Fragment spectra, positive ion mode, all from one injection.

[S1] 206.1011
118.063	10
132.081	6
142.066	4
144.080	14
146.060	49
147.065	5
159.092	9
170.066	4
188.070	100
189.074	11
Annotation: By mass alone: 144.080 C10H10N+, 132.081 C9H10N+. Observed at 0.9 min.

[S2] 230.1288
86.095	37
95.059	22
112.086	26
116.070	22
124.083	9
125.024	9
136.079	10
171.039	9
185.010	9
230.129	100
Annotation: Composition C13H16N3O+; not identified further. This scan alone may not settle the call. Observed at 1.0 min.

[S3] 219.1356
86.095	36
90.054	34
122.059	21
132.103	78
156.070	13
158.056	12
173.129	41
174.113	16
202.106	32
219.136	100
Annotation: Losses from the precursor: CH3NO to 174.113, CH2O2 to 173.129. Candidate ion formulas, none certain: C9H19N2O4+, score 0.76. The first would be C9H18N2O4 as [M+H]+. Assuming C9H19N2O4+: fragment formulas: 202.106 C9H16NO4+, 174.113 C8H16NO3+, 173.129 C8H17N2O2+, 132.103 C6H14NO2+, 122.059 C7H8NO+, 90.054 C3H8NO2+, 86.095 C5H12N+. Observed at 0.6 min.

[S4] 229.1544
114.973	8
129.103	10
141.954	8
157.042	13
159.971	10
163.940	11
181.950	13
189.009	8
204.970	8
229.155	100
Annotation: Composition C11H21N2O3+; not identified further. This scan alone may not settle the call. Observed at 0.7 min.

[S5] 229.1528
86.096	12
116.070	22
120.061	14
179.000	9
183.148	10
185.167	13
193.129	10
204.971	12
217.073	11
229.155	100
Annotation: Composition C11H21N2O3+; not identified further. This scan alone may not settle the call. Observed at 0.8 min.

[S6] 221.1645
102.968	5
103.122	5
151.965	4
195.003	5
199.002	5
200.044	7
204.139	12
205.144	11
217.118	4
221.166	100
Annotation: Composition C13H21N2O+; not identified further. This scan alone may not settle the call. Observed at 1.6 min.

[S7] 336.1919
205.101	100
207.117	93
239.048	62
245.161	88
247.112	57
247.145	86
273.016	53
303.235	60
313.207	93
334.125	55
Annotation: Composition C17H26N3O4+; not identified further. This scan alone may not settle the call. Much of the strong signal is not assigned to this ion. Observed at 1.8 min.

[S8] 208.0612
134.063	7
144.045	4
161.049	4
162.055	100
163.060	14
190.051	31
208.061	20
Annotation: C10H10NO4+; most likely C10H9NO4 as [M+H]+. No structure assigned. This scan alone may not settle the call. (p = 0.91). Observed at 1.5 min.
Assigned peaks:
162.055 = C9H8NO2+ (CH2O2 lost)
208.061 = C10H10NO4+ (precursor)

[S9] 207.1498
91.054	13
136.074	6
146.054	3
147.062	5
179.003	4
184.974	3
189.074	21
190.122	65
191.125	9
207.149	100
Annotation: C12H19N2O+; most likely C12H18N2O as [M+H]+. No structure assigned. (p = 0.80). Observed at 1.0 min.
Assigned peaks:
91.054 = C7H7+ (C5H12N2O lost)
136.074 = C8H10NO+ (C4H9N lost)
190.122 = C12H16NO+ (NH3 lost)
207.149 = C12H19N2O+ (precursor)

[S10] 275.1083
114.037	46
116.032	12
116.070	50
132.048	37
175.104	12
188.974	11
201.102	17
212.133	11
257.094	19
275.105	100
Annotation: Ion formula probably C11H19N2O4S+. This scan alone may not settle the call. Observed at 0.8 min.

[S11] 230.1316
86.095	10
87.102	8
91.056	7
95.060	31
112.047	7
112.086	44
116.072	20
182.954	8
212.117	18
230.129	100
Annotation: By mass alone: 95.060 C5H7N2+. Observed at 1.1 min.

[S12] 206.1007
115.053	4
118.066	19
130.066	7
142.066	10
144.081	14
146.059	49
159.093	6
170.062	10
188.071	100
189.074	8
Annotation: By mass alone: 144.081 C10H10N+, 130.066 C9H8N+, 118.066 C8H8N+. Observed at 0.9 min.

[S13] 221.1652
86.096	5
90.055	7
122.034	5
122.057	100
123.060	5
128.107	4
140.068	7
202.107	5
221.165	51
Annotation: Ion formula probably C13H21N2O+. Much of the strong signal is not assigned to this ion. Observed at 0.5 min.

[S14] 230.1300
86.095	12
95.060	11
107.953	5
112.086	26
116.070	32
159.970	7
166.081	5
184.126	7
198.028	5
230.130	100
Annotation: Composition C13H16N3O+; not identified further. This scan alone may not settle the call. Observed at 1.1 min.

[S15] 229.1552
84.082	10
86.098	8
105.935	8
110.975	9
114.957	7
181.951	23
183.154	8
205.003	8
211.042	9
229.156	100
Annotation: Ion formula probably C11H21N2O3+. This scan alone may not settle the call. Observed at 0.7 min.

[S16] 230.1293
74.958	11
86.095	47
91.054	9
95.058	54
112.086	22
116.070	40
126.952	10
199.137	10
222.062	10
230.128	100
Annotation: Ion formula probably C13H16N3O+. Observed at 1.0 min.

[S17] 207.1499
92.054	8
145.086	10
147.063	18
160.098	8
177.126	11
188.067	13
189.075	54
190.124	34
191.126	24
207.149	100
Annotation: Ion formula probably C12H19N2O+. This scan alone may not settle the call. Observed at 1.0 min.

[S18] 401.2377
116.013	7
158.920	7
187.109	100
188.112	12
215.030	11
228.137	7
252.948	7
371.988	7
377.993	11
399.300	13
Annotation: C18H33N4O6+; most likely C18H32N4O6 as [M+H]+. No structure assigned. This scan alone may not settle the call. (p = 0.72). Observed at 1.5 min.
Assigned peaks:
215.030 = C7H7N2O6+ (C11H26N2 lost)
228.137 = C15H18NO+ (C3H15N3O5 lost)

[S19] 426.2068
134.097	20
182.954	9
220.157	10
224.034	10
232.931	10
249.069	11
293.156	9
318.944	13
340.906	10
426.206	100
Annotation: By mass alone: 134.097 C9H12N+. Observed at 0.9 min.

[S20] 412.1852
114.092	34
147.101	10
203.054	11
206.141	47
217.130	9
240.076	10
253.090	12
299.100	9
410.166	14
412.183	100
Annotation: Ion formula probably C20H27N3NaO5+. This ion alone may not settle the call. Observed at 0.6 min.

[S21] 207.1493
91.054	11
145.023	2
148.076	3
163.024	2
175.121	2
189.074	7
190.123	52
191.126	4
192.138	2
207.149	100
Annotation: C12H19N2O+; most likely C12H18N2O as [M+H]+. No structure assigned. This scan alone may not settle the call. (p = 0.86). Observed at 1.0 min.
Assigned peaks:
91.054 = C7H7+ (C5H12N2O lost)
148.076 = C9H10NO+ (C3H9N lost)
190.123 = C12H16NO+ (NH3 lost)
207.149 = C12H19N2O+ (precursor)

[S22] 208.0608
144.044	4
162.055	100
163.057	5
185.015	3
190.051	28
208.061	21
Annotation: C10H10NO4+; most likely C10H9NO4 as [M+H]+. No structure assigned. This scan alone may not settle the call. (p = 0.92). Observed at 1.5 min.
Assigned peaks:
162.055 = C9H8NO2+ (CH2O2 lost)
190.051 = C10H8NO3+ (H2O lost)
208.061 = C10H10NO4+ (precursor)

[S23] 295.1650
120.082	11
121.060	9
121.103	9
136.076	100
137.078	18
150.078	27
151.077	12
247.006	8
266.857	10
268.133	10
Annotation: C15H23N2O4+; most likely C15H22N2O4 as [M+H]+. No structure assigned. Likely class: Carboxylic acids and derivatives. (p = 0.87). Observed at 1.8 min.
Assigned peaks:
121.060 = C3H9N2O3+ (C12H14O lost)
136.076 = C8H10NO+ (C7H13NO3 lost)

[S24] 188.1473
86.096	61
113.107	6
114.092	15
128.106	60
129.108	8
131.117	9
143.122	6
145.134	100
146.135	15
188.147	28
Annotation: By mass alone: 86.096 C5H12N+. Observed at 0.7 min.

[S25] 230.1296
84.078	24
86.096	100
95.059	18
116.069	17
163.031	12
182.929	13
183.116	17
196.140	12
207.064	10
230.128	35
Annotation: C13H16N3O+; most likely C13H15N3O as [M+H]+. No structure assigned. This scan alone may not settle the call. (p = 0.90). Observed at 1.0 min.
Assigned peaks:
86.096 = C5H12N+ (C8H4N2O lost)
95.059 = C5H7N2+ (C8H9NO lost)
230.128 = C13H16N3O+ (precursor)
Candidates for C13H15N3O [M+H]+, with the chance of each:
N-[2-(1H-imidazol-5-yl)ethyl]-2-phenylacetamide, O=C(Cc1ccccc1)NCCc1cnc[nH]1: 34%
N-[2-(1H-imidazol-2-yl)ethyl]-2-phenylacetamide, O=C(Cc1ccccc1)NCCc1ncc[nH]1: 3%
other: 63%

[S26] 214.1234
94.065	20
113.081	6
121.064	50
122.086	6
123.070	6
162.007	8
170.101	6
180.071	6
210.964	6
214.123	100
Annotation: Ion formula probably C14H16NO+. (p = 0.60). Observed at 0.8 min.
Assigned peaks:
94.065 = C6H8N+ (C8H8O lost)
121.064 = C8H9O+ (C6H7N lost)
214.123 = C14H16NO+ (precursor)

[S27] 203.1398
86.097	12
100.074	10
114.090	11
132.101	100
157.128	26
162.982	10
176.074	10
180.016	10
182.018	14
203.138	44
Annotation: [M+H]+ of C9H18N2O3; a weak lead is Ala-Leu, CC(C)CC(NC(=O)C(C)N)C(=O)O or something close to it. Likely class: Carboxylic acids and derivatives. (p = 0.56). Observed at 0.6 min.
Assigned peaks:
86.097 = C5H12N+ (C4H7NO3 lost)
114.090 = C6H12NO+ (C3H7NO2 lost)
132.101 = C6H14NO2+ (C3H5NO lost)
203.138 = C9H19N2O3+ (precursor)
Candidates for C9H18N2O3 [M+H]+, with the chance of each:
Ala-Leu, CC(C)CC(NC(=O)C(C)N)C(=O)O: 56%
Ala-Ile, CCC(C)C(NC(=O)C(C)N)C(=O)O: 11%
other: 33%

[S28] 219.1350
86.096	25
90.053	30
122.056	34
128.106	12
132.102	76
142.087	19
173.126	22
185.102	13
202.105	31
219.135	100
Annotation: C9H19N2O4+; most likely C9H18N2O4 as [M+H]+. No structure assigned. Observed at 0.6 min.

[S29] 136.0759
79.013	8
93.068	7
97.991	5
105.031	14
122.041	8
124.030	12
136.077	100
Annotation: Ion formula probably C8H10NO+. Observed at 1.7 min.

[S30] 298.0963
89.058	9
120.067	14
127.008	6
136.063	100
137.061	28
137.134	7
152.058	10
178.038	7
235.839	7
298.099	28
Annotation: [M+H]+ of C11H15N5O3S; best candidate, uncertain: 5'-methylthioadenosine, CSCC1OC(n2cnc3c(N)ncnc32)C(O)C1O. This scan alone may not settle the call. (p = 0.52). Observed at 1.0 min.
Candidates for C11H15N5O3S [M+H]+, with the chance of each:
5'-methylthioadenosine, CSCC1OC(n2cnc3c(N)ncnc32)C(O)C1O: 52%
CSC1C(O)C(CO)OC1n1cnc2c(N)ncnc21: 12%
CC1(n2cnc3c(N)ncnc32)OC(CO)C(O)C1S: 5%
other: 31%

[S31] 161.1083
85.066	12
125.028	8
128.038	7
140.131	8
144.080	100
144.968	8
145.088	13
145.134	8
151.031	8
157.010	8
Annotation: [M+H]+ of C10H12N2; best candidate, uncertain: Tryptamine, NCCc1c[nH]c2ccccc12. This scan alone may not settle the call. (p = 0.57). Observed at 1.3 min.
Assigned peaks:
144.080 = C10H10N+ (NH3 lost)
Candidates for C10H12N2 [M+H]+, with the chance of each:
Tryptamine, NCCc1c[nH]c2ccccc12: 57%
other: 43%

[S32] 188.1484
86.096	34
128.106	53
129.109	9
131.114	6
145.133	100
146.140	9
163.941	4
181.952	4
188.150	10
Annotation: By mass alone: 146.140 C5H16N5+. Observed at 0.8 min.

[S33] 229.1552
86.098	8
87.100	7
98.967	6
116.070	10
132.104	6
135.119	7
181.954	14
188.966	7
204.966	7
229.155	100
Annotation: Ion formula probably C11H21N2O3+. This scan alone may not settle the call. Observed at 0.7 min.

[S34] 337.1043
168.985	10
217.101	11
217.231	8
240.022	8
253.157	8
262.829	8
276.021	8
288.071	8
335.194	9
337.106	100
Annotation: Ion formula probably C18H18NaO5+. This ion alone may not settle the call. Observed at 0.6 min.

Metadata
Organism: Homo sapiens
MS platform: impact
Study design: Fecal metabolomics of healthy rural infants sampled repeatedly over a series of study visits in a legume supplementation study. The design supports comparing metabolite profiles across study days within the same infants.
Clinical group: healthy
Time: day 6
Material: feces
Method: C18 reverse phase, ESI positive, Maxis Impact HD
Extract: ethanol-water (9:1)
Study: Malawi Legume Study
Tags: Stool, metabolomics
